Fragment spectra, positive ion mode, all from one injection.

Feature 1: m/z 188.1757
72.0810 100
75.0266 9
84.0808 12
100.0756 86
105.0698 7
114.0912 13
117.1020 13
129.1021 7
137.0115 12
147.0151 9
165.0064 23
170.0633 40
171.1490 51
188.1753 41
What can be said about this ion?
[M+H]+ of C9H21N3O, probably N1-Acetylspermidine, CC(=O)NCCCNCCCCN. Likely class: Carboximidic acids and derivatives. (p = 0.76). Retention time: 19 s.
Structure candidates for C9H21N3O [M+H]+, most likely first: 0.76 N1-Acetylspermidine, CC(=O)NCCCNCCCCN; 0.24 other
Assigned peaks: 188.1753: C9H22N3O+ precursor; 171.1490: C9H19N2O+ (NH3 lost); 129.1021: C6H13N2O+ (*CNCCCNC(C)=O); 117.1020: C5H13N2O+ (*NCCCNC(C)=O); 114.0912: C6H12NO+ (C3H10N2 lost); 100.0756: C5H10NO+ (*CCCNC(C)=O); 84.0808: C5H10N+; 72.0810: C4H10N+ (*CCCCN)

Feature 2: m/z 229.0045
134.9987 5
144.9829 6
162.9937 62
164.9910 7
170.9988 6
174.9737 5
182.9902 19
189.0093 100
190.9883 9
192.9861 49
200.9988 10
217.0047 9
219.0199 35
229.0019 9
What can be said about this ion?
Reads as calcium adduct ion (CaC10H7NO3+). (p = 0.79). Retention time: 20 s.

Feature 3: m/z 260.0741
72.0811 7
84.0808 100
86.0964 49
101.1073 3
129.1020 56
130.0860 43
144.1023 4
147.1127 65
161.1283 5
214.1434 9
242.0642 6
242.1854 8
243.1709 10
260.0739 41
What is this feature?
Ion C8H15NNaO7+, likely [M+Na]+ of C8H15NO7; structure open. Likely class: Carboxylic acids and derivatives. (p = 0.80). Retention time: 27 s.
Structure candidates for C8H15NO7 [M+Na]+, most likely first: 0.17 CC(NC(=O)C(O)C(O)C(O)CO)C(=O)O (in silico); 0.83 other
Assigned peaks: 260.0739: C8H15NNaO7+ precursor; 242.0642: C8H13NNaO6+ (H2O lost); 130.0860: C6H12NO2+; 86.0964: C5H12N+; 84.0808: C5H10N+; 72.0811: C4H10N+

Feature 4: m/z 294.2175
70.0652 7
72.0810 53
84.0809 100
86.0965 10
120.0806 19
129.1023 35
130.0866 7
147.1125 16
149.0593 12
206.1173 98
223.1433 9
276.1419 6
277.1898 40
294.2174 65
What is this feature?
Ion C16H28N3O2+, likely [M+H]+ of C16H27N3O2; structure open. A better scan would help confirm this. (p = 0.86). Retention time: 30 s.
Assigned peaks: 294.2174: C16H28N3O2+ precursor; 223.1433: C12H19N2O2+ (C4H9N lost); 206.1173: C12H16NO2+ (C4H12N2 lost); 149.0593: C9H9O2+; 147.1125: C6H15N2O2+; 130.0866: C6H12NO2+; 129.1023: C6H13N2O+; 120.0806: C8H10N+; 86.0965: C5H12N+; 84.0809: C5H10N+; 72.0810: C4H10N+; 70.0652: C4H8N+

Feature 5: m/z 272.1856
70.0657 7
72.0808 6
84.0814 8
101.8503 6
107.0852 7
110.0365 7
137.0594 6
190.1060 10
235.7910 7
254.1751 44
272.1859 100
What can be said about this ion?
Ion formula probably C14H26NO4+. (p = 0.86). Retention time: 39 s.
Assigned peaks: 272.1859: C14H26NO4+ precursor; 254.1751: C14H24NO3+ (H2O lost); 137.0594: C8H9O2+; 110.0365: C6H6O2+•; 107.0852: C8H11+; 84.0814: C5H10N+; 72.0808: C4H10N+; 70.0657: C4H8N+

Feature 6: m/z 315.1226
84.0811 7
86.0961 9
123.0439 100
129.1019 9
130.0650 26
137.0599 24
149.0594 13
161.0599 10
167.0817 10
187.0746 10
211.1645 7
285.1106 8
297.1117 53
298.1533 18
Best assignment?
Ion C18H19O5+, likely [M+H]+ of C18H18O5; structure open. (p = 0.74). Retention time: 41 s.
Assigned peaks: 297.1117: C18H17O4+ (H2O lost); 187.0746: C12H11O2+; 161.0599: C10H9O2+; 149.0594: C9H9O2+; 137.0599: C8H9O2+; 123.0439: C7H7O2+

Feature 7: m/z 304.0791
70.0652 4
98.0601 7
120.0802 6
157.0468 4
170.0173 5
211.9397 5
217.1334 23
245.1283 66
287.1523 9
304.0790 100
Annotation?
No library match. Formula: undetermined. By mass alone: 98.0601 C5H8NO+, 70.0652 C4H8N+. Retention time: 43 s.

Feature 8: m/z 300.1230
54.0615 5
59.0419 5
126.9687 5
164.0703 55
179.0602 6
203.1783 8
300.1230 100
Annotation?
Ion C17H18NO4+, likely [M+H]+ of C17H17NO4; structure open. (p = 0.79). Retention time: 47 s.
Structure candidates for C17H17NO4 [M+H]+, most likely first: 0.42 Oc1cc2c(cc1O)CN1CCc3cc(O)c(O)cc3C1C2; 0.58 other
Assigned peaks: 300.1230: C17H18NO4+ precursor; 164.0703: C9H10NO2+

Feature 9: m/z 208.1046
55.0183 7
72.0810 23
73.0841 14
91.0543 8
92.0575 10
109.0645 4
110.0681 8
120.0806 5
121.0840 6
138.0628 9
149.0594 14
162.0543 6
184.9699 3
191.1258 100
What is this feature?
The ion is C12H15O3+. What was isolated is the M+1 isotope of that ion. Retention time: 68 s.

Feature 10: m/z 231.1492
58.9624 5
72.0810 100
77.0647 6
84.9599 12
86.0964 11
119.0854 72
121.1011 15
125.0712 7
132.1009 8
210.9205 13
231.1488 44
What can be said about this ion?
Ion formula probably C14H19N2O+. This ion alone may not settle the call. (p = 0.79). Retention time: 70 s.
Assigned peaks: 231.1488: C14H19N2O+ precursor; 125.0712: C6H9N2O+; 119.0854: C9H11+; 86.0964: C5H12N+; 72.0810: C4H10N+

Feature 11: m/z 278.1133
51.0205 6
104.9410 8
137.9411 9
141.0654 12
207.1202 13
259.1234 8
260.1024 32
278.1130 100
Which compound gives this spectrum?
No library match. Formula: undetermined. Losses from the precursor: H2O to 260.1024. By mass alone: 141.0654 C6H9N2O2+. Retention time: 86 s.

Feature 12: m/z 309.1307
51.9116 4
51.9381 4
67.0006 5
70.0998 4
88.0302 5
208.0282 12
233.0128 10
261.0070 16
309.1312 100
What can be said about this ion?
Ion formula probably C14H22NaO6+. This ion alone may not settle the call. Retention time: 103 s.

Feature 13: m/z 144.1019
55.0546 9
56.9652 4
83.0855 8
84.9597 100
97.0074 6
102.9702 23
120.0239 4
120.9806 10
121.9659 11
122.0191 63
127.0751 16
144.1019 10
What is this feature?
Ion formula probably C7H14NO2+. Some main peaks are unassigned, so the spectrum may be mixed. Retention time: 114 s.

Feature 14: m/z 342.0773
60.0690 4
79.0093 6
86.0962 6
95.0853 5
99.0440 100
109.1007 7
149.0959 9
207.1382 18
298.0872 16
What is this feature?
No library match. Formula: undetermined. Losses from the precursor: CO2 to 298.0872. By mass alone: 149.0959 C10H13O+, 109.1007 C8H13+, 99.0440 C5H7O2+, 95.0853 C7H11+, 86.0962 C5H12N+. Retention time: 125 s.

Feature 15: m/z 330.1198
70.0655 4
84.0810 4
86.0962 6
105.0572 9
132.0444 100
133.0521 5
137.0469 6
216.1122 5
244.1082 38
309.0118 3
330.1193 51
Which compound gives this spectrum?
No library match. Formula: undetermined. By mass alone: 86.0962 C5H12N+. Retention time: 133 s.

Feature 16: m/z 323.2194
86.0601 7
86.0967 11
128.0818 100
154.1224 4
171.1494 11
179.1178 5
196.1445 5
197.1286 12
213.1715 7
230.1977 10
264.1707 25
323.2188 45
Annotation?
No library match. Ranked ion formulas (unconfirmed): C15H27N6O2+ (78% of fragment height). By mass alone: 171.1494 C9H19N2O+, 128.0818 C5H10N3O+, 86.0967 C5H12N+, 86.0601 C4H8NO+. Retention time: 136 s.

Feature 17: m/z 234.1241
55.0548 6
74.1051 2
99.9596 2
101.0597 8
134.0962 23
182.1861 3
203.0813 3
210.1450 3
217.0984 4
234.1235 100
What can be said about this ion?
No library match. Ranked ion formulas (unconfirmed): C12H16N3O2+ (46% of fragment height). Top candidate: [M+H]+ of C12H15N3O2. Under C12H16N3O2+: assigned ions: 203.0813 C11H11N2O2+, 134.0962 C9H12N+, 101.0597 C5H9O2+, 55.0548 C4H7+. Losses from the precursor: NH3 to 217.0984, CH5N to 203.0813. Retention time: 136 s.

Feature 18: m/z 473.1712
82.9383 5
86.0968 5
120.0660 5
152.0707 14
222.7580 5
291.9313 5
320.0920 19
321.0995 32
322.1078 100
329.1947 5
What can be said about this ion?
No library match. Ranked ion formulas (unconfirmed): C22H30N2NaO6S+ (82% of fragment height). By mass alone: 152.0707 C8H10NO2+, 86.0968 C5H12N+. Retention time: 139 s.

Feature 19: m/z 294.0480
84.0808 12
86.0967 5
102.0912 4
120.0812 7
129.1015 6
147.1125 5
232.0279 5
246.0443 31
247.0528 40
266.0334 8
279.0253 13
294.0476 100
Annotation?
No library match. Formula: undetermined. Losses from the precursor: CH4S to 246.0443. By mass alone: 102.0912 C5H12NO+, 86.0967 C5H12N+, 84.0808 C5H10N+. Often a marker: 84.0808 (lysine or pipecolate immonium); isomers are possible. Retention time: 140 s.

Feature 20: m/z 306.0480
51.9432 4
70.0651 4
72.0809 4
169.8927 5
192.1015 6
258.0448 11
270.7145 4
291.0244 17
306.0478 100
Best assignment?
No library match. Formula: undetermined. Losses from the precursor: CH4S to 258.0448. By mass alone: 72.0809 C4H10N+, 70.0651 C4H8N+. Often a marker: 70.0651 (proline immonium); isomers are possible. Retention time: 141 s.

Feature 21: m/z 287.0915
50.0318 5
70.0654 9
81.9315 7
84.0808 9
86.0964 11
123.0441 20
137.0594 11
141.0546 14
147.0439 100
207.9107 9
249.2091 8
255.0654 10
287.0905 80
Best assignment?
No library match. Formula: undetermined. By mass alone: 141.0546 C7H9O3+, 123.0441 C7H7O2+, 86.0964 C5H12N+, 84.0808 C5H10N+, 70.0654 C4H8N+. Retention time: 145 s.

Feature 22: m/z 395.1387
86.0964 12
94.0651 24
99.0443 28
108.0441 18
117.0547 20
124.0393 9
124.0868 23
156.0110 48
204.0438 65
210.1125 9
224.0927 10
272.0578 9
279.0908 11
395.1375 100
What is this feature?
Ion C17H23N4O5S+, likely [M+H]+ of C17H22N4O5S; structure open. Likely class: Benzene and substituted derivatives. A better scan would help confirm this. (p = 0.86). Retention time: 148 s.
Structure candidates for C17H22N4O5S [M+H]+, most likely first: 0.14 Cc1cc(C)nc(NS(=O)(=O)c2ccc(NC3CC(O)C(CO)O3)cc2)n1 (in silico); 0.86 other
Assigned peaks: 395.1375: C17H23N4O5S+ precursor; 279.0908: C12H15N4O2S+; 272.0578: C11H14NO5S+; 210.1125: C11H16NO3+; 156.0110: C6H6NO2S+; 124.0868: C6H10N3+; 124.0393: C6H6NO2+; 117.0547: C5H9O3+; 108.0441: C6H6NO+; 99.0443: C5H7O2+; 94.0651: C6H8N+; 86.0964: C5H12N+

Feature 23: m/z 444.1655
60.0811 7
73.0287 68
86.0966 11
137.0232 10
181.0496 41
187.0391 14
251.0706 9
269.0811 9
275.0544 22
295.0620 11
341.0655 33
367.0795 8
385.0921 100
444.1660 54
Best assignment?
Ion C23H26NO8+, likely [M]+ of C23H26NO8; structure open. (p = 0.82). Retention time: 150 s.
Structure candidates for C23H26NO8 [M]+, most likely first: 0.06 C[N+](C)(C)CCOC(=O)C1C(C(=O)O)=Cc2cc(O)c(O)cc2C1c1ccc(O)c(O)c1 (in silico); 0.05 C[N+](C)(C)CCOC(=O)C1C(=Cc2ccc(O)c(O)c2)C(=O)OC1c1ccc(O)c(O)c1 (in silico); 0.03 C[N+](C)(C)CCOC(=O)C1c2c(C=CC(=O)O)ccc(O)c2OC1c1ccc(O)c(O)c1 (in silico); 0.86 other
Assigned peaks: 444.1660: C23H26NO8+ precursor; 385.0921: C20H17O8+ (C3H9N lost); 341.0655: C18H13O7+; 275.0544: C14H11O6+; 269.0811: C16H13O4+; 251.0706: C16H11O3+; 187.0391: C11H7O3+; 181.0496: C9H9O4+; 137.0232: C7H5O3+; 86.0966: C5H12N+; 73.0287: C3H5O2+; 60.0811: C3H10N+

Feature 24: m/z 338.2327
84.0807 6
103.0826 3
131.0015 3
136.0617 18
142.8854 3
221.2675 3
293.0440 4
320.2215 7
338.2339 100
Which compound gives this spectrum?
Ion formula probably C19H32NO4+. A better scan would help confirm this. Retention time: 152 s.

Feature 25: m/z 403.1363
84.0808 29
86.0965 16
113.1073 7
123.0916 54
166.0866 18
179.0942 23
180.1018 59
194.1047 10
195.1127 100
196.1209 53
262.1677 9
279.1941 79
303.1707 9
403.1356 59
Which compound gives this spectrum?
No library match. Formula: undetermined. By mass alone: 166.0866 C9H12NO2+, 123.0916 C7H11N2+, 113.1073 C6H13N2+, 86.0965 C5H12N+, 84.0808 C5H10N+. Often a marker: 86.0965 (leucine or isoleucine immonium), 84.0808 (lysine or pipecolate immonium); isomers are possible. Retention time: 155 s.

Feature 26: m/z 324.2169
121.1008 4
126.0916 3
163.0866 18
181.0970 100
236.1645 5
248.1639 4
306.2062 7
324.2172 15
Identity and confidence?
The ion is C18H30NO4+. A better scan would help confirm this. Some main peaks are unassigned, so the spectrum may be mixed. Retention time: 158 s.

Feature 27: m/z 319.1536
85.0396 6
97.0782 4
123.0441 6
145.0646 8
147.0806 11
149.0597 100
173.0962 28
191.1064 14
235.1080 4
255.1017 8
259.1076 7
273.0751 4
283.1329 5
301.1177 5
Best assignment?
Ion formula probably C18H23O5+. (p = 0.70). Retention time: 158 s.
Assigned peaks: 283.1329: C18H19O3+ (2 H2O lost); 255.1017: C16H15O3+ (C2H8O2 lost); 191.1064: C12H15O2+; 173.0962: C12H13O+; 149.0597: C9H9O2+; 147.0806: C10H11O+; 145.0646: C10H9O+; 123.0441: C7H7O2+

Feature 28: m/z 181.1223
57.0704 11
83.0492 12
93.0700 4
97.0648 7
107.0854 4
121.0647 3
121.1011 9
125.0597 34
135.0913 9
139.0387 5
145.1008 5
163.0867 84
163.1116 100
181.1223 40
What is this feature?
Ion C11H17O2+, likely [M+H]+ of C11H16O2; structure open. (p = 0.90). Retention time: 159 s.
Structure candidates for C11H16O2 [M+H]+, most likely first: 0.08 3-methyl-1-(7-oxabicyclo[2.2.1]heptan-2-yl)but-2-en-1-one, CC(C)=CC(=O)C1CC2CCC1O2; 0.06 2,2-dimethyl-5,6,7,8-tetrahydro-3H-chromen-4-one, CC1(C)CC(=O)C2=C(CCCC2)O1; 0.03 CC(C)=CC(=O)CC1CCCC1=O (in silico); 0.83 other
Assigned peaks: 181.1223: C11H17O2+ precursor; 163.1116: C11H15O+ (H2O lost); 145.1008: C11H13+ (2 H2O lost); 125.0597: C7H9O2+ (C4H8 lost); 107.0854: C8H11+ (C3H6O2 lost); 97.0648: C6H9O+ (C5H8O lost); 83.0492: C5H7O+ (C6H10O lost); 57.0704: C4H9+

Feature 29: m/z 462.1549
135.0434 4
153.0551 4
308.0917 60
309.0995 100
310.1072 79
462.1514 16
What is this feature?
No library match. Ranked ion formulas (unconfirmed): C21H29NNaO7S+ (94% of fragment height). Retention time: 169 s.

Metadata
Source given for the study: environmental samples
MS platform: Q Exactive
Preparation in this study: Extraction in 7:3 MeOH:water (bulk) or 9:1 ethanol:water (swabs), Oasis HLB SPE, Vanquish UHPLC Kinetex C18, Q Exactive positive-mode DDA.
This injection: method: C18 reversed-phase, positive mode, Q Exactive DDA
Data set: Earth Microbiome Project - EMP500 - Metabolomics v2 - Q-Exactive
